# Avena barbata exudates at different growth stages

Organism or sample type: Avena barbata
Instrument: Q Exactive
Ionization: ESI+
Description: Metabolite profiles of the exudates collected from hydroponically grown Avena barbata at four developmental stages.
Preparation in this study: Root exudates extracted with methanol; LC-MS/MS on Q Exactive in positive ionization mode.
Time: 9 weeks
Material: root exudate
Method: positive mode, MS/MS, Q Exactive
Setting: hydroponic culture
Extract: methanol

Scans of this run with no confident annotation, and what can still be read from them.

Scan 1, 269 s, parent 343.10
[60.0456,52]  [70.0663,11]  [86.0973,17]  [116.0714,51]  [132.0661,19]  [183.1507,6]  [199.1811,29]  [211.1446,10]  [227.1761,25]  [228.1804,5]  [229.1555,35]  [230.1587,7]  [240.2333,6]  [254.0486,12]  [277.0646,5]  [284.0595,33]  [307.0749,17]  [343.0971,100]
Fragments with one fitting formula: 132.0661 C5H10NO3+, 116.0714 C5H10NO2+, 86.0973 C5H12N+. Commonly read as 86.0973 (leucine or isoleucine immonium), though other structures fit.

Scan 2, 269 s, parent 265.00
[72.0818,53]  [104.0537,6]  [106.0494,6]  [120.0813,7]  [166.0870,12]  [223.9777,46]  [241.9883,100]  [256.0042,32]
Unknown.

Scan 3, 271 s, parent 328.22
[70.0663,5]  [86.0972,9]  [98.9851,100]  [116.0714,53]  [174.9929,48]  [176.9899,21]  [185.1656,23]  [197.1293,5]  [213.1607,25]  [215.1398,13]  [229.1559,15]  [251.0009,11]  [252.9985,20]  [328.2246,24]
Fragments with one fitting formula: 116.0714 C5H10NO2+, 86.0972 C5H12N+.

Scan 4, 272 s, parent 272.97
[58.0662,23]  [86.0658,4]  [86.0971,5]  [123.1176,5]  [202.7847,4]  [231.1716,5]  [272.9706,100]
No confident match or formula.

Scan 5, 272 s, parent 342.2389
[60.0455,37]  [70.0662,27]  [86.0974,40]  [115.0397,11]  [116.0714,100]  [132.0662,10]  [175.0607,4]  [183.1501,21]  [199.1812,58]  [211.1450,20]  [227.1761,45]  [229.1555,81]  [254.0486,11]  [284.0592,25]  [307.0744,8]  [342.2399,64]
Fragments with one fitting formula: 132.0662 C5H10NO3+, 116.0714 C5H10NO2+, 115.0397 C5H7O3+, 86.0974 C5H12N+, 70.0662 C4H8N+. Commonly read as 86.0974 (leucine or isoleucine immonium), 70.0662 (proline immonium), though other structures fit. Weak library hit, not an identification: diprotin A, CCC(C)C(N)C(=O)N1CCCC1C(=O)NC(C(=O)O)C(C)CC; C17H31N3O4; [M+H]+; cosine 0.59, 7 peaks.

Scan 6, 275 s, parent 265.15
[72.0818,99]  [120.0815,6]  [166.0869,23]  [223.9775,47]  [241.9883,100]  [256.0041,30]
Fragments with one fitting formula: 120.0815 C8H10N+, 72.0818 C4H10N+.

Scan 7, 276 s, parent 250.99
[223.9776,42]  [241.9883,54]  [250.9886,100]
Likely inorganic or metal-containing ion. Confidence 0.80.

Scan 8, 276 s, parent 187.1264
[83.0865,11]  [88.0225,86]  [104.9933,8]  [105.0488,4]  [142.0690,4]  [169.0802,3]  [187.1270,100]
Fragments with one fitting formula: 83.0865 C6H11+.

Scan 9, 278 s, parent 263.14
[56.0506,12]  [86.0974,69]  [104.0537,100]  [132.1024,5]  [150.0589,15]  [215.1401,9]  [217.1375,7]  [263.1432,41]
Fragments with one fitting formula: 86.0974 C5H12N+. Commonly read as 86.0974 (leucine or isoleucine immonium), though other structures fit.

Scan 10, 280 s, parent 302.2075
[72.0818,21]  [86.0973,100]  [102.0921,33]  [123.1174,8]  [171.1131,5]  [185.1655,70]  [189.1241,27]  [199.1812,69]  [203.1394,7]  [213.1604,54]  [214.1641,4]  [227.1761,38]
Fragments with one fitting formula: 123.1174 C9H15+, 102.0921 C5H12NO+, 86.0973 C5H12N+, 72.0818 C4H10N+. Commonly read as 86.0973 (leucine or isoleucine immonium), though other structures fit.

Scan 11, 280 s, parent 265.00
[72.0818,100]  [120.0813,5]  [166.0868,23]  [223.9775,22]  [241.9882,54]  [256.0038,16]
Unassigned.

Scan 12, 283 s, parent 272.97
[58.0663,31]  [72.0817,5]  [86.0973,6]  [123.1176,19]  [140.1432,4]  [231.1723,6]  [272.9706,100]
Fragments with one fitting formula: 72.0817 C4H10N+.

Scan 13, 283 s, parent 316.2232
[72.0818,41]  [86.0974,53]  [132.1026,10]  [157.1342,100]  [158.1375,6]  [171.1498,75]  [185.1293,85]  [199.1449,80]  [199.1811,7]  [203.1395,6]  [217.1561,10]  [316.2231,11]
Fragments with one fitting formula: 157.1342 C8H17N2O+, 132.1026 C6H14NO2+, 86.0974 C5H12N+, 72.0818 C4H10N+. Commonly read as 86.0974 (leucine or isoleucine immonium), though other structures fit.

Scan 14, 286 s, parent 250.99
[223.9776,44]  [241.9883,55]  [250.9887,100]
Likely inorganic or metal-containing ion. Confidence 0.80.

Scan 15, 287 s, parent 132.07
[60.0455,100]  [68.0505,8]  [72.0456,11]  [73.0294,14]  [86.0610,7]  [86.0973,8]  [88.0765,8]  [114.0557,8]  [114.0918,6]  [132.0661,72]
Unknown.

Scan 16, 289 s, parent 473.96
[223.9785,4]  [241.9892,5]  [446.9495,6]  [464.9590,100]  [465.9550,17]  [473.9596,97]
Likely inorganic or metal-containing ion. Confidence 0.80.

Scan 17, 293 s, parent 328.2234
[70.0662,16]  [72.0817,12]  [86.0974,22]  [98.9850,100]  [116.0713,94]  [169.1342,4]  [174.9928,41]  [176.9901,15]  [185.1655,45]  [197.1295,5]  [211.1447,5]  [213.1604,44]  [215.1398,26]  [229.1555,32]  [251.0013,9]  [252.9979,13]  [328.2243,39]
Fragments with one fitting formula: 116.0713 C5H10NO2+, 86.0974 C5H12N+, 72.0817 C4H10N+, 70.0662 C4H8N+. Commonly read as 86.0974 (leucine or isoleucine immonium), 70.0662 (proline immonium), though other structures fit.

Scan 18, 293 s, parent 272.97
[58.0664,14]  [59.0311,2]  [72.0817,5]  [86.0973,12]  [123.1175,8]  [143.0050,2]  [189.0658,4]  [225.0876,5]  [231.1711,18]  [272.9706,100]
Fragments with one fitting formula: 72.0817 C4H10N+.

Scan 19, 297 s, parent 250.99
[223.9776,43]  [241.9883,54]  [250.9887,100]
Likely inorganic or metal-containing ion. Confidence 0.80.

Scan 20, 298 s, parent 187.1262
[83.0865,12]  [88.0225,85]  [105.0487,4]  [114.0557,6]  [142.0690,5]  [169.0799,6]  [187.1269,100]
Fragments with one fitting formula: 83.0865 C6H11+.

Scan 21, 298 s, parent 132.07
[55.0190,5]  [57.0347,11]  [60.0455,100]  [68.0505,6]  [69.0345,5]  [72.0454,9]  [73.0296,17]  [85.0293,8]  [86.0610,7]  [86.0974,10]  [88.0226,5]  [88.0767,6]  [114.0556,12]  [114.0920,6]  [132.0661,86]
Unknown.

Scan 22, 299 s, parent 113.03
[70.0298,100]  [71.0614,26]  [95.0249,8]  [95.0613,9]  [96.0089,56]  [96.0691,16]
Unknown.

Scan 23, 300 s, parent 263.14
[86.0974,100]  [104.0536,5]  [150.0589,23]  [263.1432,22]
Fragments with one fitting formula: 86.0974 C5H12N+. Commonly read as 86.0974 (leucine or isoleucine immonium), though other structures fit.

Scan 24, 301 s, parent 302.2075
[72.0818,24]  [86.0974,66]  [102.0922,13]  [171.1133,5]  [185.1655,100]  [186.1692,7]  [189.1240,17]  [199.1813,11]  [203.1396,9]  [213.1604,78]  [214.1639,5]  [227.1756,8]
Fragments with one fitting formula: 102.0922 C5H12NO+, 86.0974 C5H12N+, 72.0818 C4H10N+. Commonly read as 86.0974 (leucine or isoleucine immonium), though other structures fit.

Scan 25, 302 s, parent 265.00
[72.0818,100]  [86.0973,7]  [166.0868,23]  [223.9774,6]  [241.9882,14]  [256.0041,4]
No annotation.
